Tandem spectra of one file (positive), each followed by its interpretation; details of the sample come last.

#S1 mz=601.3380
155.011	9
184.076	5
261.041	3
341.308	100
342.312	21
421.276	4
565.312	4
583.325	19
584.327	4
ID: Likely the lipid LPI 18:0 (C27H53O12P, [M+H]+). RT = 490 s.
Peak formulas, by exact mass: 583.325: C27H52O11P+ (loss of H2O); 421.276: C21H42O6P+; 341.308: C21H41O3+; 155.011: C3H8O5P+

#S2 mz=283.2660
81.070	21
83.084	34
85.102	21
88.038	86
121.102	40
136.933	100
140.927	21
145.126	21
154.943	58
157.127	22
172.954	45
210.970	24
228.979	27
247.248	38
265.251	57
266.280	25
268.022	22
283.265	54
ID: The ion is C18H35O2+. This scan alone may not settle the call. Some main peaks are unassigned, so the spectrum may be mixed. RT = 502 s

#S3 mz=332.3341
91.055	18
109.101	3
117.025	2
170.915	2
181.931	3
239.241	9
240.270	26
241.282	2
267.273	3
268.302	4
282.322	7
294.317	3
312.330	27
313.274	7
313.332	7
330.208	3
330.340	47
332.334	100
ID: The ion is C23H42N+. RT = 497 s

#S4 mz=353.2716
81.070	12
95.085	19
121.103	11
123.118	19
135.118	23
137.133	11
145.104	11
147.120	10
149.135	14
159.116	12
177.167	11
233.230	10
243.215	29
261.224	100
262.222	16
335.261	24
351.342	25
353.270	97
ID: Tentatively the lipid MG 18:3 (C21H36O4, [M+H]+). RT = 504 s.
Peak formulas, by exact mass: 353.270: C21H37O4+ (precursor); 335.261: C21H35O3+ (loss of H2O); 261.224: C18H29O+ (loss of C3H8O3); 243.215: C18H27+; 233.230: C17H29+; 159.116: C12H15+; 149.135: C11H17+; 145.104: C11H13+; 137.133: C10H17+; 135.118: C10H15+; 123.118: C9H15+; 121.103: C9H13+; 95.085: C7H11+; 81.070: C6H9+

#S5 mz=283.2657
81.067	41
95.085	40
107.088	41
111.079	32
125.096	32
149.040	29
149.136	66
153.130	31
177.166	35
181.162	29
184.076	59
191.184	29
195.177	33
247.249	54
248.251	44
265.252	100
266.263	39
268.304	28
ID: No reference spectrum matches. No formula scored well. By mass alone: 153.130 C10H17O+. RT = 506 s

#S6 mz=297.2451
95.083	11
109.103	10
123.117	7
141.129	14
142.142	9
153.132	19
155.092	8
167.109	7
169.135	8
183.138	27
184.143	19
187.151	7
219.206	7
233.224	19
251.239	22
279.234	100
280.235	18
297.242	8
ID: Best ion formula, uncertain: C18H33O3+. RT = 500 s.
Peak formulas, by exact mass: 297.242: C18H33O3+ (precursor); 279.234: C18H31O2+ (loss of H2O); 251.239: C17H31O+ (loss of CH2O2); 183.138: C11H19O2+; 167.109: C10H15O2+; 141.129: C9H17O+; 123.117: C9H15+; 109.103: C8H13+

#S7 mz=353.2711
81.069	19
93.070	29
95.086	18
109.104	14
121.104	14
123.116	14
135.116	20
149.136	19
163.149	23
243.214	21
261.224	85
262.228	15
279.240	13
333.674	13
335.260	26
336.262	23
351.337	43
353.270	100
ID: C21H37O4+; most likely C21H36O4 as [M+H]+. No structure assigned. RT = 505 s.
Peak formulas, by exact mass: 353.270: C21H37O4+ (precursor); 335.260: C21H35O3+ (loss of H2O); 261.224: C18H29O+ (loss of C3H8O3); 243.214: C18H27+; 163.149: C12H19+; 135.116: C10H15+; 123.116: C9H15+; 121.104: C9H13+; 95.086: C7H11+; 93.070: C7H9+; 81.069: C6H9+

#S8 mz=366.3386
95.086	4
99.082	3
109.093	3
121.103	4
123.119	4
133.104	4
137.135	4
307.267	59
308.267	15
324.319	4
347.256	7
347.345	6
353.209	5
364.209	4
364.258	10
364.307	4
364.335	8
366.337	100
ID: Best ion formula, uncertain: C23H44NO2+. RT = 498 s.
Peak formulas, by exact mass: 366.337: C23H44NO2+ (precursor); 307.267: C20H35O2+ (loss of C3H9N); 137.135: C10H17+; 133.104: C10H13+; 123.119: C9H15+; 121.103: C9H13+; 99.082: C6H11O+; 95.086: C7H11+

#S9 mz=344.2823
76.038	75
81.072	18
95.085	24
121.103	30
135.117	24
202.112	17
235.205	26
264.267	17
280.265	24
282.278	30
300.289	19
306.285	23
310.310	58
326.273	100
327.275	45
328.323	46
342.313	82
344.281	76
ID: Best ion formula, uncertain: C19H38NO4+. RT = 497 s.
Peak formulas, by exact mass: 344.281: C19H38NO4+ (precursor); 326.273: C19H36NO3+ (loss of H2O); 300.289: C18H38NO2+ (loss of CO2); 282.278: C18H36NO+ (loss of CH2O3); 280.265: C18H34NO+ (loss of CH2O2 + H2O); 264.267: C18H34N+ (loss of CH4O4); 235.205: C16H27O+; 135.117: C10H15+; 121.103: C9H13+; 95.085: C7H11+; 76.038: C2H6NO2+

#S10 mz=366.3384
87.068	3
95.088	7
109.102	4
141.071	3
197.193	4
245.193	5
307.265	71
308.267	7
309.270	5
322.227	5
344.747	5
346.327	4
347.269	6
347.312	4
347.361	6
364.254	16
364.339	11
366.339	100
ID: Best ion formula, uncertain: C23H44NO2+. This scan alone may not settle the call. RT = 499 s.
Peak formulas, by exact mass: 366.339: C23H44NO2+ (precursor); 307.265: C20H35O2+ (loss of C3H9N); 197.193: C13H25O+; 109.102: C8H13+; 95.088: C7H11+

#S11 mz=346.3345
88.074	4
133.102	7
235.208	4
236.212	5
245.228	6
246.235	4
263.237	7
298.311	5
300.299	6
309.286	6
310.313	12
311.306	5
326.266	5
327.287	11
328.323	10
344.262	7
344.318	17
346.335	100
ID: Best ion formula, uncertain: C20H44NO3+. This scan alone may not settle the call. RT = 489 s

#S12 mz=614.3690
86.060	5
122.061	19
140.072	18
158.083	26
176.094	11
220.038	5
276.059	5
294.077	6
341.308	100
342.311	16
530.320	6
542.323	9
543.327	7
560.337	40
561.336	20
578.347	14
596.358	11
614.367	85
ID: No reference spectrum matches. Formula candidates: C35H52NO8+, score 0.54. The first would be C35H51NO8 as [M+H]+. If C35H52NO8+: peaks explained: 596.358 C35H50NO7+, 578.347 C35H48NO6+, 560.337 C35H46NO5+, 530.320 C30H44NO7+, 341.308 C21H41O3+, 294.077 C17H12NO4+, 176.094 C7H14NO4+, 158.083 C7H12NO3+, 140.072 C7H10NO2+, 122.061 C7H8NO+, 86.060 C4H8NO+. Losses from the precursor: H2O to 596.358, 2 H2O to 578.347, 3 H2O to 560.337. RT = 493 s

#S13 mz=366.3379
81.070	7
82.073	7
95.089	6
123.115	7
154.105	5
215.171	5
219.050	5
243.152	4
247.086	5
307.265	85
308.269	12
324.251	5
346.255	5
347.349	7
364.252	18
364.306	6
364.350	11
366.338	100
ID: Best ion formula, uncertain: C23H44NO2+. RT = 497 s.
Peak formulas, by exact mass: 366.338: C23H44NO2+ (precursor); 307.265: C20H35O2+ (loss of C3H9N); 81.070: C6H9+

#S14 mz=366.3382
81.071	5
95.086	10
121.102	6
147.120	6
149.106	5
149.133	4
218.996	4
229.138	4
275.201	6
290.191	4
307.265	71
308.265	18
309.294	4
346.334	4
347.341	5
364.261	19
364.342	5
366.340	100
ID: Best ion formula, uncertain: C23H44NO2+. This scan alone may not settle the call. RT = 500 s.
Peak formulas, by exact mass: 366.340: C23H44NO2+ (precursor); 307.265: C20H35O2+ (loss of C3H9N); 149.133: C11H17+; 121.102: C9H13+; 95.086: C7H11+; 81.071: C6H9+

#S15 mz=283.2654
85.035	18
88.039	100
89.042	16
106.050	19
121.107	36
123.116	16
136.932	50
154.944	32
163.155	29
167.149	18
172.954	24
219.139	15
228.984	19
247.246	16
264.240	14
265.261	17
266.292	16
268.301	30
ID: Best ion formula, uncertain: C18H35O2+. This scan alone may not settle the call. Some main peaks are unassigned, so the spectrum may be mixed. RT = 499 s

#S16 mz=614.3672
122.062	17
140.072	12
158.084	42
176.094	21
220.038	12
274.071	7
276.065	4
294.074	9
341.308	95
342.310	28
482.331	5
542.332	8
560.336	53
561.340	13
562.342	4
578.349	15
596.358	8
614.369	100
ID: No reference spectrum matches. Formula candidates: C28H57NO11P+, score 0.80; C30H52N3O10+, score 0.18. The first would be C28H56NO11P as [M+H]+. If C28H57NO11P+: main product ions: 596.358 C28H55NO10P+, 578.349 C28H53NO9P+, 560.336 C28H51NO8P+, 341.308 C21H41O3+, 176.094 C7H14NO4+, 158.084 C7H12NO3+, 140.072 C7H10NO2+, 122.062 C7H8NO+. Losses from the precursor: 2 H2O to 578.349, 3 H2O to 560.336. RT = 494 s

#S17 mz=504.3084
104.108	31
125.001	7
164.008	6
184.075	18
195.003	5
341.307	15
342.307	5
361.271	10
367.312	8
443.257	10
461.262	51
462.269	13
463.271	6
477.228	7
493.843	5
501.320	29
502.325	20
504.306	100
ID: Likely the lipid LPE 18:0 (C23H48NO7P, [M+Na]+). RT = 503 s.
Peak formulas, by exact mass: 504.306: C23H48NNaO7P+ (precursor); 461.262: C21H43NaO7P+ (loss of C2H5N); 443.257: C21H41NaO6P+ (loss of C2H7NO); 341.307: C21H41O3+; 195.003: C3H9NaO6P+; 164.008: C2H8NNaO4P+; 104.108: C5H14NO+

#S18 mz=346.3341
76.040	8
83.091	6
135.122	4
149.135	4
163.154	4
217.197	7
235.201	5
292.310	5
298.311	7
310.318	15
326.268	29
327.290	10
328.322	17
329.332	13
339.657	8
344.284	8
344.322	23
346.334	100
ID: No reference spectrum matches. No formula scored well. Losses from the precursor: H2O to 328.322. By mass alone: 76.040 C2H6NO2+. RT = 492 s

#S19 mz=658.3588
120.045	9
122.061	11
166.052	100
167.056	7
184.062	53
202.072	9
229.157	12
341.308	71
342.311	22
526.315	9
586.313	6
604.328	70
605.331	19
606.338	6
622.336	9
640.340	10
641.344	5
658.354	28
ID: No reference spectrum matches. Formula candidates: C34H53NNaO10+, score 0.09. Losses from the precursor: 3 H2O to 604.328. RT = 491 s

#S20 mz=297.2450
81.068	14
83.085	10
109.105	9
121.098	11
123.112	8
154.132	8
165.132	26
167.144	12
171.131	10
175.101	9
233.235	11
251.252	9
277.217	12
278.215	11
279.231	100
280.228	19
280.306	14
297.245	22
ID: Best ion formula, uncertain: C18H33O3+. Class: Fatty Acyls. RT = 495 s.
Peak formulas, by exact mass: 297.245: C18H33O3+ (precursor); 279.231: C18H31O2+ (loss of H2O); 167.144: C11H19O+; 83.085: C6H11+; 81.068: C6H9+

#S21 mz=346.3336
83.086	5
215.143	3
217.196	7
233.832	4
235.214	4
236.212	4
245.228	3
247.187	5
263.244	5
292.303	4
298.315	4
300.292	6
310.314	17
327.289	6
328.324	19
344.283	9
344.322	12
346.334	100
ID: Best ion formula, uncertain: C20H44NO3+. RT = 490 s

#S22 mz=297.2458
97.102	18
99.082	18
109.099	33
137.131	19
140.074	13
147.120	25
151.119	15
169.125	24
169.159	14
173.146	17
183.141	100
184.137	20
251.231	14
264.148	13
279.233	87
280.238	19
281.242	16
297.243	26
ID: Best ion formula, uncertain: C18H33O3+. RT = 498 s.
Peak formulas, by exact mass: 297.243: C18H33O3+ (precursor); 279.233: C18H31O2+ (loss of H2O); 183.141: C11H19O2+; 169.159: C11H21O+; 169.125: C10H17O2+; 137.131: C10H17+; 99.082: C6H11O+; 97.102: C7H13+

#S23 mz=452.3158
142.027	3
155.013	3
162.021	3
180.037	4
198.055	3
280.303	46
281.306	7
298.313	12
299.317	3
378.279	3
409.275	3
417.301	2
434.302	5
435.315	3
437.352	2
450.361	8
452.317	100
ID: Likely the lipid LPE O-17:1 (C22H46NO6P, [M+H]+). RT = 490 s.
Peak formulas, by exact mass: 452.317: C22H47NO6P+ (precursor); 434.302: C22H45NO5P+ (loss of H2O); 409.275: C20H42O6P+ (loss of C2H5N); 378.279: C19H41NO4P+ (loss of C3H6O2); 298.313: C19H40NO+; 280.303: C19H38N+; 142.027: C2H9NO4P+

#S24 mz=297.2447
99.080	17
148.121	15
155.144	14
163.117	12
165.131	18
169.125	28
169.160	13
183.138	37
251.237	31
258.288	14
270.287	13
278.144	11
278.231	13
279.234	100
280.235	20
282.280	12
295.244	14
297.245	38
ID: Best ion formula, uncertain: C18H33O3+. RT = 497 s.
Peak formulas, by exact mass: 297.245: C18H33O3+ (precursor); 279.234: C18H31O2+ (loss of H2O); 251.237: C17H31O+ (loss of CH2O2); 183.138: C11H19O2+; 169.160: C11H21O+; 169.125: C10H17O2+; 155.144: C10H19O+; 99.080: C6H11O+

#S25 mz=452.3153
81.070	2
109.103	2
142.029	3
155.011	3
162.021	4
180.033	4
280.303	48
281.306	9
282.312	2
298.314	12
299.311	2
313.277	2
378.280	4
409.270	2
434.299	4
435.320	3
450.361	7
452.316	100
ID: Likely the lipid LPE O-17:1 (C22H46NO6P, [M+H]+). RT = 489 s.
Peak formulas, by exact mass: 452.316: C22H47NO6P+ (precursor); 409.270: C20H42O6P+ (loss of C2H5N); 378.280: C19H41NO4P+ (loss of C3H6O2); 313.277: C19H37O3+; 298.314: C19H40NO+; 280.303: C19H38N+; 155.011: C3H8O5P+; 109.103: C8H13+; 81.070: C6H9+

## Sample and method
Organism or sample type: Mus musculus
MS platform: maXis
Preparation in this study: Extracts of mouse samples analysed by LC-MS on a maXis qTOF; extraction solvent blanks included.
Genotype: Cd8a knockout
Model: MUP-uPA
Dataset: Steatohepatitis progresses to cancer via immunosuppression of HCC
Keywords: HCC, NAFLD, NASH
MassIVE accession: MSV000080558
